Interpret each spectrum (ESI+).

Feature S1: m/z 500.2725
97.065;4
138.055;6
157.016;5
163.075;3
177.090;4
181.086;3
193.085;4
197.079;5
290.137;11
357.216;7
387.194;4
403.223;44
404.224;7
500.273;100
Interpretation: By mass alone: 138.055 C7H8NO2+, 97.065 C6H9O+. No formula scored well. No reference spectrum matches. Eluted at 6.0 min.

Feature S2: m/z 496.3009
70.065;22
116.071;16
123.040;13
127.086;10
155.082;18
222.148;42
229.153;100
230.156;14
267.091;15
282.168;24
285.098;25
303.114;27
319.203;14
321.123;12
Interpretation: By mass alone: 127.086 C6H11N2O+, 116.071 C5H10NO2+, 70.065 C4H8N+. No formula scored well. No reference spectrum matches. Eluted at 5.2 min.

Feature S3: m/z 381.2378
95.086;33 "C7H11+"
109.101;58 "C8H13+"
114.054;18 "C5H8NO2+"
123.081;15 "C8H11O+"
154.085;22 "C8H12NO2+"
166.086;22 "C9H12NO2+"
168.104;15
180.101;42 "C10H14NO2+"
191.104;16
222.149;100 "C13H20NO2+"
223.153;13
250.142;15
267.169;13
335.235;14
Interpretation: Likely formula C20H32N2O5 ([M+H]+, ion C20H33N2O5+). Likely class: Carboxylic acids and derivatives. (p = 0.84). Eluted at 5.9 min.

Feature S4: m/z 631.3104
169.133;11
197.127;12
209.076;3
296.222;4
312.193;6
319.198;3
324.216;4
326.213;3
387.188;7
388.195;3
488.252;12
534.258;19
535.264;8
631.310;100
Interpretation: By mass alone: 169.133 C9H17N2O+. No formula scored well. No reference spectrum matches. Eluted at 5.9 min.

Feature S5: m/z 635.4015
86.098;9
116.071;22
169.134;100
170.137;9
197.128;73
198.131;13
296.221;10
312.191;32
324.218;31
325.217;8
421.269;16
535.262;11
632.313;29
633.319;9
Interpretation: By mass alone: 169.134 C9H17N2O+. Ranked ion formulas (unconfirmed): C33H55N4O8+ (score 0.13, explains 64%). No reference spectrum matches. Eluted at 5.9 min.

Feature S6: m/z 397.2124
95.087;5
130.065;100 "C9H8N+"
131.068;12
132.080;6 "C9H10N+"
142.064;6 "C10H8N+"
144.081;25 "C10H10N+"
159.091;10 "C10H11N2+"
170.060;16 "C11H8NO+"
185.070;8
188.070;12 "C11H10NO2+"
333.197;4
351.207;41 "C22H27N2O2+ (loss of CH2O2)"
352.211;10
353.211;3
Interpretation: Ion formula probably C23H29N2O4+. (p = 0.51). Eluted at 6.3 min.
Chance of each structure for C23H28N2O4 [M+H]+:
  CCC=CCC1C(=O)CCC1CC(=O)NC(Cc1c[nH]c2ccccc12)C(=O)O 40%
  none of these 60%

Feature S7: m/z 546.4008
89.061;33
121.065;49 "C8H9O+"
133.086;85
147.081;36 "C10H11O+"
163.109;13
165.090;63 "C10H13O2+"
177.111;25
209.117;25 "C12H17O3+"
247.205;99 "C17H27O+"
248.210;25
291.232;100 "C19H31O2+"
292.233;29
403.232;35 "C20H35O8+"
529.372;19 "C29H53O8+ (loss of NH3)"
Interpretation: [M+NH4]+ of C29H52O8; a weak lead is CCCCCCCCCc1ccc(OCCOCCOCCOCCOCCOCCOCCO)cc1 or something close to it. (p = 0.52). Eluted at 7.0 min.
Chance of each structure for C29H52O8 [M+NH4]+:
  CCCCCCCCCc1ccc(OCCOCCOCCOCCOCCOCCOCCO)cc1 22%
  CCCCCCC(C)(C)c1ccc(OCCOCCOCCOCCOCCOCCOCCO)cc1 18%
  none of these 60%

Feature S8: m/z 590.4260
89.060;47
121.065;36 "C8H9O+"
133.086;90
147.080;20 "C10H11O+"
163.112;10 "C11H15O+"
165.090;42 "C10H13O2+"
177.111;38
209.117;15 "C12H17O3+"
247.205;93 "C17H27O+"
248.209;21
291.232;100 "C19H31O2+"
292.235;23
447.258;15 "C22H39O9+"
573.399;21 "C31H57O9+ (loss of NH3)"
Interpretation: [M+NH4]+ of C31H56O9; a weak lead is CCCCCCCCCc1ccc(OCCOCCOCCOCCOCCOCCOCCOCCO)cc1 or something close to it. Likely class: Phenol ethers. (p = 0.52). Eluted at 7.1 min.
Chance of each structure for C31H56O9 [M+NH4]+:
  CCCCCCCCCc1ccc(OCCOCCOCCOCCOCCOCCOCCOCCO)cc1 30%
  CCCCCCC(C)(C)c1ccc(OCCOCCOCCOCCOCCOCCOCCOCCO)cc1 20%
  none of these 50%

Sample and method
Organism or sample type: Homo sapiens
MS platform: maXis
This injection: material: milk feed; clinical group: preterm infant; method: C18 RP-UHPLC, positive mode, Bruker maXis
Data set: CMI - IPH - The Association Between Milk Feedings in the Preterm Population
